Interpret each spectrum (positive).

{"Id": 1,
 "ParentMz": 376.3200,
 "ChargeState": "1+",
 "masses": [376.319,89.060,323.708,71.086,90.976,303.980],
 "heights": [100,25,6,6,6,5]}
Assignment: Ion formula probably C24H42NO2+. Estimated probability 0.59. RT = 438 s.
Annotated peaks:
376.319 C24H42NO2+ precursor
71.086 C5H11+

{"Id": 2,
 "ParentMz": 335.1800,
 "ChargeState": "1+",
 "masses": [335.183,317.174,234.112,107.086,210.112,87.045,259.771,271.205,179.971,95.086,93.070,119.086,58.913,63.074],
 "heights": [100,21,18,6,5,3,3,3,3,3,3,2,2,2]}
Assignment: Fragments with one fitting formula: 119.086 C9H11+, 107.086 C8H11+, 95.086 C7H11+, 93.070 C7H9+. RT = 199 s

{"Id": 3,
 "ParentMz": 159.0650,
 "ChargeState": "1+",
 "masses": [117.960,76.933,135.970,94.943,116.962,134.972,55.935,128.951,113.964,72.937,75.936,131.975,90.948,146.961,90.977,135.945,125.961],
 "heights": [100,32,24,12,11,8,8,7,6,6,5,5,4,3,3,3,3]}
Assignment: Reads as inorganic or metal-containing ion. Estimated probability 0.80. RT = 720 s

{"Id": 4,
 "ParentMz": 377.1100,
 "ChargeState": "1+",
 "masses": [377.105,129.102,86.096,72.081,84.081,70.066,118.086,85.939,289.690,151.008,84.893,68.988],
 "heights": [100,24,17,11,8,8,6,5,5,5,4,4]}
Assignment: Ranked ion formulas (unconfirmed): C17H21N4O2S2+, score 0.42; C19H16F3N2O3+, score 0.08. Fragments with one fitting formula: 129.102 C6H13N2O+, 118.086 C5H12NO2+, 86.096 C5H12N+, 84.081 C5H10N+, 72.081 C4H10N+, 70.066 C4H8N+. RT = 29 s

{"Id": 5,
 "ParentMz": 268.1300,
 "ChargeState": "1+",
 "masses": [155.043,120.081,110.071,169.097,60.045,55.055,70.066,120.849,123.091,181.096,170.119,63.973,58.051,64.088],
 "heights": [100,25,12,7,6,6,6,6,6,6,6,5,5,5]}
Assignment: Fragments with one fitting formula: 169.097 C8H13N2O2+, 123.091 C7H11N2+, 120.081 C8H10N+, 110.071 C5H8N3+, 70.066 C4H8N+, 60.045 C2H6NO+, 55.055 C4H7+. RT = 33 s

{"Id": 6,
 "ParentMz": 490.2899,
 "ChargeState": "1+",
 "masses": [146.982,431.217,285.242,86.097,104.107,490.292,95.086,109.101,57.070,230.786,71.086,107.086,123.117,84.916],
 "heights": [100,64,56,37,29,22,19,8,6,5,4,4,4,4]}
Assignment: Tentatively the lipid LPC 14:0 (C22H46NO7P, [M+Na]+). Estimated probability 0.67. RT = 331 s.
Annotated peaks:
490.292 C22H46NNaO7P+ precursor
431.217 C19H37NaO7P+ (loss of C3H9N)
285.242 C17H33O3+
146.982 C2H5NaO4P+
109.101 C8H13+
104.107 C5H14NO+
95.086 C7H11+
86.097 C5H12N+
71.086 C5H11+
57.070 C4H9+

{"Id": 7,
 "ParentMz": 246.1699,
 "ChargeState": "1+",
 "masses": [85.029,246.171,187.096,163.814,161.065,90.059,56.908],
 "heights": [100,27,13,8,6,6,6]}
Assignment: Ion formula probably C12H24NO4+. Estimated probability 0.86. RT = 91 s.
Annotated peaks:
246.171 C12H24NO4+ precursor
187.096 C9H15O4+ (loss of C3H9N)
85.029 C4H5O2+ (loss of C8H19NO2)

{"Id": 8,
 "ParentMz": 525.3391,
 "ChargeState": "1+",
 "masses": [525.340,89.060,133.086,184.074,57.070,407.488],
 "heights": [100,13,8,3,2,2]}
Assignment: Fragments with one fitting formula: 133.086 C6H13O3+, 89.060 C4H9O2+, 57.070 C4H9+. RT = 434 s

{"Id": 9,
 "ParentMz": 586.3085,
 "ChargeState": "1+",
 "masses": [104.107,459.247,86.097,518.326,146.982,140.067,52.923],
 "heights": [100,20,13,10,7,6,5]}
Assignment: Fragments with one fitting formula: 104.107 C5H14NO+, 86.097 C5H12N+. RT = 375 s

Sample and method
Species: Rattus norvegicus
Mass spectrometer: Q Exactive
Preparation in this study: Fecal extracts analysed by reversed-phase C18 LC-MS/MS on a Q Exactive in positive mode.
Material: feces
Treatment: control diet
Setting: chronic disruption of rhythms
Dataset: ONR Primary - Rat - fecal
